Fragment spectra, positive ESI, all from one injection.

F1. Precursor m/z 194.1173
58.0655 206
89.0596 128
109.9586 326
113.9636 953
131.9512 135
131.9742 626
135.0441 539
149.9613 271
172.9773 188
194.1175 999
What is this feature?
Ion formula probably C11H16NO2+. Much of the strong signal is not assigned to this ion. Elutes at 2.9 min.

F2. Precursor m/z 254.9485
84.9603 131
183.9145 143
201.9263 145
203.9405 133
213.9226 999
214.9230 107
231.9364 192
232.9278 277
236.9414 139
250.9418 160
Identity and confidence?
Reads as inorganic or metal-containing ion. Confidence 0.80. Elutes at 2.9 min.

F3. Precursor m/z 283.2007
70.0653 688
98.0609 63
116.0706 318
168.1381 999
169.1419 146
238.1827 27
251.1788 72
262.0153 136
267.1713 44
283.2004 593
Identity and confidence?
Formula candidates: C15H27N2O3+ (score 0.43, explains 69%). Fragments with one fitting formula: 116.0706 C5H10NO2+, 98.0609 C5H8NO+, 70.0653 C4H8N+. Often a marker: 70.0653 (proline immonium); isomers are possible. Elutes at 3.0 min.

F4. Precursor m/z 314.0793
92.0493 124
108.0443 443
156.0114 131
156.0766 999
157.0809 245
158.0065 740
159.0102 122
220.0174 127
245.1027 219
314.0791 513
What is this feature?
Fragments with one fitting formula: 92.0493 C6H6N+. Elutes at 3.0 min.

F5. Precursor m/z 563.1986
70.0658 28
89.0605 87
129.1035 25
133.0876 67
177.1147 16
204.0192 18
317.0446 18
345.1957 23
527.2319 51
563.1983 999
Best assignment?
Fragments with one fitting formula: 89.0605 C4H9O2+, 70.0658 C4H8N+. Often a marker: 89.0605 (polyethylene glycol unit), 70.0658 (proline immonium); isomers are possible. Elutes at 2.9 min.

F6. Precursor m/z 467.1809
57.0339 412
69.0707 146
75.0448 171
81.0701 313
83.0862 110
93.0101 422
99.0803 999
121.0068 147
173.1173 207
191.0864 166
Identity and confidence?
Fragments with one fitting formula: 83.0862 C6H11+, 81.0701 C6H9+, 75.0448 C3H7O2+, 69.0707 C5H9+, 57.0339 C3H5O+. Elutes at 2.9 min.

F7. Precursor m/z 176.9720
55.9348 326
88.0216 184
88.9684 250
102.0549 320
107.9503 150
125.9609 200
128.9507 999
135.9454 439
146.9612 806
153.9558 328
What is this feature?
Reads as inorganic or metal-containing ion. Confidence 0.80. Elutes at 3.0 min.

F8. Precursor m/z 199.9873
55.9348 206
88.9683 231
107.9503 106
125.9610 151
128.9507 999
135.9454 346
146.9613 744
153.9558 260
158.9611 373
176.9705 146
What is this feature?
Reads as inorganic or metal-containing ion. Confidence 0.80. Elutes at 3.0 min.

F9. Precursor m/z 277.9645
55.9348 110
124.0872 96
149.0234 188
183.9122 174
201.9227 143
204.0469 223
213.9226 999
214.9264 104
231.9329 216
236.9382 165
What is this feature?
Reads as inorganic or metal-containing ion. Confidence 0.80. Elutes at 3.1 min.

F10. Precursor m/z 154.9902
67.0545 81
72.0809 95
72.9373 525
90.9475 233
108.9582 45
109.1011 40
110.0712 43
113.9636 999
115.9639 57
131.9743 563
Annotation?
Reads as inorganic or metal-containing ion. Confidence 0.80. Elutes at 2.9 min.

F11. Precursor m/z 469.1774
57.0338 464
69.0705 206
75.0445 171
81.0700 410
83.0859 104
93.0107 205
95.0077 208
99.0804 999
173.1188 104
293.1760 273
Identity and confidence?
Fragments with one fitting formula: 83.0859 C6H11+, 81.0700 C6H9+, 75.0445 C3H7O2+, 69.0705 C5H9+, 57.0338 C3H5O+. Elutes at 2.9 min.

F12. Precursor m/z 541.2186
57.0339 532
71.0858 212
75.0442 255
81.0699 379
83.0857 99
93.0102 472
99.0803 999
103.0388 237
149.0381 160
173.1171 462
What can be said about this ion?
Formula candidates: C26H38O10P+ (score 0.11, explains 98%). Fragments with one fitting formula: 103.0388 C4H7O3+, 83.0857 C6H11+, 81.0699 C6H9+, 75.0442 C3H7O2+, 71.0858 C5H11+, 57.0339 C3H5O+. Elutes at 2.9 min.

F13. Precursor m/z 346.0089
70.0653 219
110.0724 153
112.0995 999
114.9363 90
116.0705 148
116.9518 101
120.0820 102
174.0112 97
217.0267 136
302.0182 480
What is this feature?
Mass differences fit CO2 to 302.0182. Fragments with one fitting formula: 116.0705 C5H10NO2+, 70.0653 C4H8N+. Often a marker: 70.0653 (proline immonium); isomers are possible. Elutes at 2.9 min.

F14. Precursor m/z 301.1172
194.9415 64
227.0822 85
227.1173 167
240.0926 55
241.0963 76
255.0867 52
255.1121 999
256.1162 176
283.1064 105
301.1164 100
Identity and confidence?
Ion C16H17N2O4+, likely [M+H]+ of C16H16N2O4; structure open. Confidence 0.89. Elutes at 2.9 min.
Peak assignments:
- 227.0822: C13H11N2O2+ (C3H6O2 lost)
- 227.1173: C14H15N2O+ (C2H2O3 lost)
- 241.0963: C14H13N2O2+ (C2H4O2 lost)
- 255.1121: C15H15N2O2+ (CH2O2 lost)
- 283.1064: C16H15N2O3+ (H2O lost)
- 301.1164: precursor

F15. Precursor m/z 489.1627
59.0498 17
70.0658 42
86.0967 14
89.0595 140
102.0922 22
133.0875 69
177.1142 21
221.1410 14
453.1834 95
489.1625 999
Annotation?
Fragments with one fitting formula: 102.0922 C5H12NO+, 89.0595 C4H9O2+, 86.0967 C5H12N+, 70.0658 C4H8N+, 59.0498 C3H7O+. Often a marker: 89.0595 (polyethylene glycol unit), 70.0658 (proline immonium); isomers are possible. Elutes at 2.9 min.

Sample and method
Organism or sample type: Homo sapiens
Acquired on: Q Exactive
Study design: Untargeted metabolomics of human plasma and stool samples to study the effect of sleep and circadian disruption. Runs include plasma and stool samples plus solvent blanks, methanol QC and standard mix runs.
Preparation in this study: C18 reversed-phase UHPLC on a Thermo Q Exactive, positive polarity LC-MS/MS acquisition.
Method: C18 RP-UHPLC, positive mode, Q Exactive
Material: blood plasma
Study: ONR HumanStudy
MassIVE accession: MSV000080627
